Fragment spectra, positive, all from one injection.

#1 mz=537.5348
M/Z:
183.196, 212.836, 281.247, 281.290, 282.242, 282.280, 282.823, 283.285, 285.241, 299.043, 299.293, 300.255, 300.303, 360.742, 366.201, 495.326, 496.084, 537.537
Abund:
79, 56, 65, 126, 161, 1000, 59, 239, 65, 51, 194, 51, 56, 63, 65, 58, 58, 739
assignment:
-, -, C18H33O2+, -, C17H32NO2+, C18H36NO+, -, -, -, -, C19H39O2+, -, -, -, -, -, -, precursor
Interpretation: Tentatively N-[2-(hexadecanoylamino)ethyl]hexadecanamide, CCCCCCCCCCCCCCCC(=O)NCCNC(=O)CCCCCCCCCCCCCCC or a related isomer (C34H68N2O2, [M+H]+). A better scan would help confirm this. It comes off at 506 s.
Possible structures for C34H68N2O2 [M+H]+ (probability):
- 70% N-[2-(hexadecanoylamino)ethyl]hexadecanamide, CCCCCCCCCCCCCCCC(=O)NCCNC(=O)CCCCCCCCCCCCCCC
- 30% other

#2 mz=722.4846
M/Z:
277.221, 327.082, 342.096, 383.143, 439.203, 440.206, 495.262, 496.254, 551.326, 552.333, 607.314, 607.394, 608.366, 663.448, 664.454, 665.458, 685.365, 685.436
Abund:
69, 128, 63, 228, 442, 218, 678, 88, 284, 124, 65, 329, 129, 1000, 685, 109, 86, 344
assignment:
-, -, -, -, C26H32O4P+, -, C30H40O4P+, -, C34H48O4P+, -, -, C38H56O4P+, -, C42H64O4P+, C41H63NO4P+, -, -, -
Interpretation: Tentative composition C44H69NO5P+. It comes off at 540 s.

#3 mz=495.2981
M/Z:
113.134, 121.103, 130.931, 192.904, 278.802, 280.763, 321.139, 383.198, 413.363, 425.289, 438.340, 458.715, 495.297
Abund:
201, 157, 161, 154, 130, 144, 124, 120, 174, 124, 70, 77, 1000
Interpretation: The ion is C29H45NaO3P+. Another ion of the same compound would help confirm this. It comes off at 508 s.

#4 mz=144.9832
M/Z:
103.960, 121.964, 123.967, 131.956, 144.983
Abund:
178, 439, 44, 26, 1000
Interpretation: Likely inorganic or metal-containing ion. It comes off at 537 s.

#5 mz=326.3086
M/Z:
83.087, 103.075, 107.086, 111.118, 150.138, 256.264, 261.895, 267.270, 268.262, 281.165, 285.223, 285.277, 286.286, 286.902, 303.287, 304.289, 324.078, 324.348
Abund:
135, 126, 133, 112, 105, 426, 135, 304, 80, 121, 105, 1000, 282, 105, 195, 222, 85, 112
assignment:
C6H11+, C5H11O2+, C8H11+, C8H15+, -, C16H34NO+, -, C18H35O+, C17H34NO+, -, -, C18H37O2+, -, -, -, -, -, -
Interpretation: The ion is C20H40NO2+. A better scan would help confirm this. It comes off at 494 s.

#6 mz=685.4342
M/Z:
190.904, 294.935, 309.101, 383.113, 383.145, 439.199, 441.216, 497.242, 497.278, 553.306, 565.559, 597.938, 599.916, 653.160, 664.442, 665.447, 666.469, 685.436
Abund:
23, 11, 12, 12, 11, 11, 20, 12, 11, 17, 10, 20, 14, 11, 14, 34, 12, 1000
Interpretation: The ion is C42H63NaO4P+. Another ion of the same compound would help confirm this. It comes off at 542 s.

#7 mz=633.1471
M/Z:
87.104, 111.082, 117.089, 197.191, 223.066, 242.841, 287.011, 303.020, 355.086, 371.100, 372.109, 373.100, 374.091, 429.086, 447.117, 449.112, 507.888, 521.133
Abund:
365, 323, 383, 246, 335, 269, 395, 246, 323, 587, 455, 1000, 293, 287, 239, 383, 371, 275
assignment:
-, -, -, -, -, -, -, -, -, -, -, -, -, -, C18H23O13+, -, -, C24H25O13+
Interpretation: Tentative composition C27H30NaO16+. Another ion of the same compound would help confirm this. It comes off at 495 s.

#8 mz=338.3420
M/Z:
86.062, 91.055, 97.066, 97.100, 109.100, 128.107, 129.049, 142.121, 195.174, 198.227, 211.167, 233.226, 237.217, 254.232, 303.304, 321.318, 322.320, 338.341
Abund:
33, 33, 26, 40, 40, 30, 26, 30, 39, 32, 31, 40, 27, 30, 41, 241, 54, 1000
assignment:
C4H8NO+, C7H7+, C6H9O+, C7H13+, C8H13+, C7H14NO+, -, C8H16NO+, C13H23O+, -, -, -, -, -, C22H39+, C22H41O+, -, precursor
Interpretation: Tentative composition C22H44NO+. It comes off at 505 s.

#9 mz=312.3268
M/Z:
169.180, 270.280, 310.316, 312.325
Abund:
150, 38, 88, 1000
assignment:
-, C17H36NO+, -, precursor
Interpretation: The ion is C20H42NO+. A better scan would help confirm this. It comes off at 531 s.
Possible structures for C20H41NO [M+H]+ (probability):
- 20% N-propylheptadecanamide, CCCCCCCCCCCCCCCCC(=O)NCCC
- 8% N-propan-2-ylheptadecanamide, CCCCCCCCCCCCCCCCC(=O)NC(C)C
- 3% N-methyl-N-propan-2-ylhexadecanamide, CCCCCCCCCCCCCCCC(=O)N(C)C(C)C
- 69% other

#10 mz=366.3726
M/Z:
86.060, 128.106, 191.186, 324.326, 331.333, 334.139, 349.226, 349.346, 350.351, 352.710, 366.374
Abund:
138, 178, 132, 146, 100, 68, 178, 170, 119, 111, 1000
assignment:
C4H8NO+, C7H14NO+, -, C21H42NO+, C24H43+, -, -, C24H45O+, -, -, precursor
Interpretation: Tentative composition C24H48NO+. It comes off at 539 s.

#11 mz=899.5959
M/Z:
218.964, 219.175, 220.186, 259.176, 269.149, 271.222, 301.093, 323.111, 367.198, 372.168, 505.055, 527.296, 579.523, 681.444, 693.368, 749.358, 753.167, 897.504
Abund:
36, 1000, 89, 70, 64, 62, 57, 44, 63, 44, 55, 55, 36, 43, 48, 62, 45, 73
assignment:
-, C15H23O+, -, -, -, -, C13H17O8+, C16H19O7+, C16H31O9+, -, -, C31H43O7+, -, C45H61O5+, -, -, -, -
Interpretation: Tentative composition C56H83O9+. Another ion of the same compound would help confirm this. It comes off at 527 s.

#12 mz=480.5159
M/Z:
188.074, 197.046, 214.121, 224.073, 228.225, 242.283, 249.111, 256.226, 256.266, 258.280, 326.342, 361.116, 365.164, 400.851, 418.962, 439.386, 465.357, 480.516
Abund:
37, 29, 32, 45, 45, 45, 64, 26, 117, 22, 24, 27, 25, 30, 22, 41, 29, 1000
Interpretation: Tentative composition C32H66NO+. A better scan would help confirm this. It comes off at 536 s.

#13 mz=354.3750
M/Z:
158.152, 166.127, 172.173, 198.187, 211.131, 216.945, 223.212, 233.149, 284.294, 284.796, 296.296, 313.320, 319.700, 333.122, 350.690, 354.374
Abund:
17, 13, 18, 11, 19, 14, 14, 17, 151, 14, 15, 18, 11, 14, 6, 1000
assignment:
-, -, -, C12H24NO+, -, -, -, -, C18H38NO+, -, C19H38NO+, -, -, -, -, precursor
Interpretation: C23H48NO+; most likely C23H47NO as [M+H]+. No structure assigned. It comes off at 524 s.
Possible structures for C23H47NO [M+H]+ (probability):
- 11% N-(3-methylbutyl)octadecanamide, CCCCCCCCCCCCCCCCCC(=O)NCCC(C)C
- 4% amylamine-C18:0, CCCCCCCCCCCCCCCCCC(=O)NCCCCC
- 85% other

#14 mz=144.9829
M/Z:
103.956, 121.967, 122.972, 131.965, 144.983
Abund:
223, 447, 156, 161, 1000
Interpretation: Likely inorganic or metal-containing ion. It comes off at 499 s.

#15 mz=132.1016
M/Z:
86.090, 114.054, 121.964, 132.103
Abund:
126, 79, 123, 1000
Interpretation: The ion is C6H14NO2+. It comes off at 535 s.

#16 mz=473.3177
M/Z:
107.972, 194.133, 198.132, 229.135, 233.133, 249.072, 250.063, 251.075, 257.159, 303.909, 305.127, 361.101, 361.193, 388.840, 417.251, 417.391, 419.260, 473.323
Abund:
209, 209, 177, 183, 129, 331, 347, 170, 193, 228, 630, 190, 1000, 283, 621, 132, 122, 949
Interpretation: The ion is C29H46O3P+. A better scan would help confirm this. It comes off at 508 s.

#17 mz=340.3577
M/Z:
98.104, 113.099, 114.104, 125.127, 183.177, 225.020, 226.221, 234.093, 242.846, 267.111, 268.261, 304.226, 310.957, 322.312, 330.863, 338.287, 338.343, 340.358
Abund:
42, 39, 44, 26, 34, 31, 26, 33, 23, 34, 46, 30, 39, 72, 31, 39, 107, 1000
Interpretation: The ion is C22H46NO+. A better scan would help confirm this. It comes off at 519 s.

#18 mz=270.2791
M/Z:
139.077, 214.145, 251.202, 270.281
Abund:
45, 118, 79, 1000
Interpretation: Tentative composition C17H36NO+. A better scan would help confirm this. It comes off at 528 s.

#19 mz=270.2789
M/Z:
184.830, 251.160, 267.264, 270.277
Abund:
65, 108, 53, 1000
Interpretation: Tentative composition C17H36NO+. A better scan would help confirm this. It comes off at 497 s.

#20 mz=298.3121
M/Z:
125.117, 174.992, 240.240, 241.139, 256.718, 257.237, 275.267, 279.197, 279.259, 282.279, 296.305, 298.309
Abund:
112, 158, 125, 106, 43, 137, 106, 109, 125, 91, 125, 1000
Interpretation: Tentative composition C19H40NO+. A better scan would help confirm this. It comes off at 499 s.

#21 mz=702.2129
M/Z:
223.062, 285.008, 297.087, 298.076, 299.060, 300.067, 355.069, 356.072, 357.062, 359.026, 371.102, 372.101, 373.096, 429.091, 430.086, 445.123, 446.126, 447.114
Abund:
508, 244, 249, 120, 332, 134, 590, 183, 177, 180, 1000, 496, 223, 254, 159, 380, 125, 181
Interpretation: Likely siloxane background ion. It comes off at 521 s.

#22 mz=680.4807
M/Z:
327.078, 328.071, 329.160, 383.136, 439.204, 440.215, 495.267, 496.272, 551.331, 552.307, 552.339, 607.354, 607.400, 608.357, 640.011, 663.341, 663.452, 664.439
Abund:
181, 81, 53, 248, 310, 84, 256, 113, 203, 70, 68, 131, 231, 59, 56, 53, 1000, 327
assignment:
-, C17H15NO4P+, -, C22H24O4P+, C26H32O4P+, -, C30H40O4P+, -, C34H48O4P+, -, -, -, -, -, -, -, C42H64O4P+, -
Interpretation: [M+NH4]+ of C42H63O4P; best candidate, uncertain: Tris(2,4-di-tert-butylphenyl)phosphate, CC(C)(C)c1ccc(OP(=O)(Oc2ccc(C(C)(C)C)cc2C(C)(C)C)Oc2ccc(C(C)(C)C)cc2C(C)(C)C)c(C(C)(C)C)c1. It comes off at 541 s.
Possible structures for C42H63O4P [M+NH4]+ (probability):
- 52% Tris(2,4-di-tert-butylphenyl)phosphate, CC(C)(C)c1ccc(OP(=O)(Oc2ccc(C(C)(C)C)cc2C(C)(C)C)Oc2ccc(C(C)(C)C)cc2C(C)(C)C)c(C(C)(C)C)c1
- 48% other

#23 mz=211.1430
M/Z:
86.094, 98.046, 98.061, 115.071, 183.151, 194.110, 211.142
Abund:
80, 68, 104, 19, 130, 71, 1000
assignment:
-, -, C5H8NO+, -, C10H19N2O+, -, precursor
Interpretation: C11H19N2O2+; most likely C11H18N2O2 as [M+H]+. No structure assigned. Likely class: Carboxylic acids and derivatives. It comes off at 511 s.
Possible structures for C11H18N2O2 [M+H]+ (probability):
- 35% Cyclo(proline-leucine), CC(C)CC1NC(=O)C2CCCN2C1=O
- 65% other

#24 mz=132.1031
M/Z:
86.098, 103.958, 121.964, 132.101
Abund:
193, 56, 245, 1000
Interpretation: C6H14NO2+; most likely C6H13NO2 as [M+H]+. No structure assigned. It comes off at 532 s.

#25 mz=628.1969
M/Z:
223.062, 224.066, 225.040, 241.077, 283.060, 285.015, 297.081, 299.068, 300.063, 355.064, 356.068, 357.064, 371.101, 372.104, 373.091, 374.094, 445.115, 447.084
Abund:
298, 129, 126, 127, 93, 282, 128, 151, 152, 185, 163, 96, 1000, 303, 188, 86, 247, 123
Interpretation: Likely siloxane background ion. A better scan would help confirm this. It comes off at 495 s.

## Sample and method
Organism or sample type: Staphylococcus epidermidis
MS platform: maXis
Extract: methanol
Setting: healthy human skin isolate
Medium: Tryptic Soy Broth
Material: bacterial culture supernatant extract
Project: Staphylococcus healthy skin isolates
MassIVE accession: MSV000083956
